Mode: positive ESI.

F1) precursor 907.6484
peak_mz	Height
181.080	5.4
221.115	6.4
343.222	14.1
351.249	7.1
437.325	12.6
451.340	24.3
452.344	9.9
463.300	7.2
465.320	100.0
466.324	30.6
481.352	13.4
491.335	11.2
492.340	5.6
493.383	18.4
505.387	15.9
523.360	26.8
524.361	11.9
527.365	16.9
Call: Ion formula probably C50H92NaO12+. This ion alone may not settle the call. Confidence 0.50. Retention time: 322 s.
Peak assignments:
523.360 C28H52NaO7+
493.383 C37H49+
491.335 C27H48NaO6+
481.352 C28H49O6+
463.300 C34H39O+
451.340 C25H48NaO5+
437.325 C24H46NaO5+
221.115 C11H18NaO3+

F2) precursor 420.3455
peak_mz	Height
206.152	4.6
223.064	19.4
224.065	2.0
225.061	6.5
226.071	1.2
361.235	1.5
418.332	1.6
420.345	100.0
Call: Composition C24H47NNaO3+; not identified further. This ion alone may not settle the call. Retention time: 336 s.

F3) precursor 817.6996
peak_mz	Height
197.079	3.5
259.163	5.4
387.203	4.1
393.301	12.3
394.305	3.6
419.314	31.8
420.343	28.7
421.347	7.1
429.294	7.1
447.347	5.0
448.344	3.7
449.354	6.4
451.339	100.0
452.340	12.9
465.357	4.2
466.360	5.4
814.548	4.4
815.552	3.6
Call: Ion formula probably C48H94N2NaO6+. This ion alone may not settle the call. Confidence 0.69. Retention time: 340 s.
Peak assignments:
465.357 C28H49O5+
451.339 C25H48NaO5+
447.347 C28H47O4+
429.294 C20H42N2NaO6+
419.314 C24H44NaO4+
259.163 C10H24N2NaO4+

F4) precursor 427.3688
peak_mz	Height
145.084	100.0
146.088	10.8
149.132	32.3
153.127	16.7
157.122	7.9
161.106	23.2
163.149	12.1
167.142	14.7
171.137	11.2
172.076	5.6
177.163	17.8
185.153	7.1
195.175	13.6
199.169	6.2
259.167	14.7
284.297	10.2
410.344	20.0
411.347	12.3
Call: Low-mass fragments fit 157.122 C9H17O2+, 153.127 C10H17O+, 149.132 C11H17+. Retention time: 340 s.

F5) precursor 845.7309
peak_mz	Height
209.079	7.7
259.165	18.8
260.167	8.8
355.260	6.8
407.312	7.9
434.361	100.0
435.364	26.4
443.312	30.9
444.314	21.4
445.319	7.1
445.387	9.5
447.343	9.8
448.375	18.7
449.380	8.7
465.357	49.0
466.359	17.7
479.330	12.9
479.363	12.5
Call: C50H98N2NaO6+; most likely C25H49NO3 as [2M+Na]+. No structure assigned. This ion alone may not settle the call. Confidence 0.73. Retention time: 357 s.
Peak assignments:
465.357 C28H49O5+
448.375 C26H51NNaO3+
447.343 C23H47N2O6+
434.361 C25H49NNaO3+
259.165 C12H23N2O4+
209.079 C9H14NaO4+

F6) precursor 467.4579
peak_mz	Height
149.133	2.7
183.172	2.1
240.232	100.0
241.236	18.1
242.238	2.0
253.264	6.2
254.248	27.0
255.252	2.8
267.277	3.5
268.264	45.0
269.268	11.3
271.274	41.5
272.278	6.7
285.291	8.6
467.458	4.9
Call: Formula candidates: C29H59N2O2+ (59% of fragment height). The first would be C29H58N2O2 as [M+H]+. If C29H59N2O2+: fragments: 271.274 C16H35N2O+, 268.264 C17H34NO+, 254.248 C16H32NO+, 253.264 C16H33N2+, 240.232 C15H30NO+. Retention time: 368 s.

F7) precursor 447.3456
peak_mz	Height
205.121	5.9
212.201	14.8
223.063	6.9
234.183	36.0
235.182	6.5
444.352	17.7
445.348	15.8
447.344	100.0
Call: Ion formula probably C26H48NaO4+. This ion alone may not settle the call. Retention time: 369 s.

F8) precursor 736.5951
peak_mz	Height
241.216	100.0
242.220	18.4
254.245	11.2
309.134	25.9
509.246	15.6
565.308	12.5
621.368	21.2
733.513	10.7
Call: Formula candidates: C40H82NO10+ (40% of fragment height). Retention time: 422 s.

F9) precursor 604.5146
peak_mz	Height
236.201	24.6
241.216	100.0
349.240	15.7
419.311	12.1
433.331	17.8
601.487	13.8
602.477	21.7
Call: Formula candidates: C34H70NO7+ (43% of fragment height). Retention time: 434 s.

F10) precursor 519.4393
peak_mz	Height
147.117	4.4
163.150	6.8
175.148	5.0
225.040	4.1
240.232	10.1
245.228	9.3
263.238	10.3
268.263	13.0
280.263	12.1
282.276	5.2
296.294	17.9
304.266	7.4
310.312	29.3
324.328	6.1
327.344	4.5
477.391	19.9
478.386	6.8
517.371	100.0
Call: Composition C31H60NaO4+; not identified further. This ion alone may not settle the call. Retention time: 447 s.

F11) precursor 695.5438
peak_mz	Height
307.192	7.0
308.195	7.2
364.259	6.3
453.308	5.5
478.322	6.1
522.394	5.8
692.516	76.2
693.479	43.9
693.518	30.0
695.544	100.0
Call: Likely inorganic or metal-containing ion. Confidence 0.80. Retention time: 473 s.

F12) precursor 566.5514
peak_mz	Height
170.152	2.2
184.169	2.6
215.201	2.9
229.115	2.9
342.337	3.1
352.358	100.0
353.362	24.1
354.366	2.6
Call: A weak lead: Cer 36:1;O2, C36H71NO3, [M+H]+. Confidence 0.60. Retention time: 493 s.
Peak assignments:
352.358 C23H46NO+

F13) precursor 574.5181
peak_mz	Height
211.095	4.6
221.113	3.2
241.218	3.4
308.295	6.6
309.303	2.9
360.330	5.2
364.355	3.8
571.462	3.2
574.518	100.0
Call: Composition C35H69NNaO3+; not identified further. This ion alone may not settle the call. Retention time: 499 s.

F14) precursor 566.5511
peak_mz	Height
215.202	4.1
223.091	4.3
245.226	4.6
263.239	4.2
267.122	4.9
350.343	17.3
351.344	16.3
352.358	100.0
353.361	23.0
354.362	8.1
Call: Composition C36H72NO3+; not identified further. This scan alone may not settle the call. Confidence 0.97. Retention time: 523 s.
Peak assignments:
352.358 C23H46NO+
245.226 C18H29+
Possible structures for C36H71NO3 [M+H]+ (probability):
N-hexadecanoyl-N-(2-hydroxyethyl)octadecanamide, CCCCCCCCCCCCCCCCCC(=O)N(CCO)C(=O)CCCCCCCCCCCCCCC, p=0.10
other, p=0.90

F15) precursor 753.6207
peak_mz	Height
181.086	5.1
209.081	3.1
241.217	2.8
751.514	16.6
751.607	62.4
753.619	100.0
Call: Formula candidates: C43H86NaO8+ (77% of fragment height). Retention time: 546 s.

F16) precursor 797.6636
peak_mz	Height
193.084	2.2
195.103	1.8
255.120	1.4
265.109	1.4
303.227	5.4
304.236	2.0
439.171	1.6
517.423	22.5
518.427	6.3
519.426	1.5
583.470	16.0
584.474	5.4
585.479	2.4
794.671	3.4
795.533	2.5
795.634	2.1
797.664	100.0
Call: Ion formula probably C51H89O6+. This scan alone may not settle the call. Retention time: 634 s.

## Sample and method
MS platform: maXis
Run type: standard
Method: LC-MS/MS, maXis Q-ToF, positive mode
Material: synthetic acyl ester mixture with fatty acid C13:0
Title: Synthetic mixtures of acyl esters
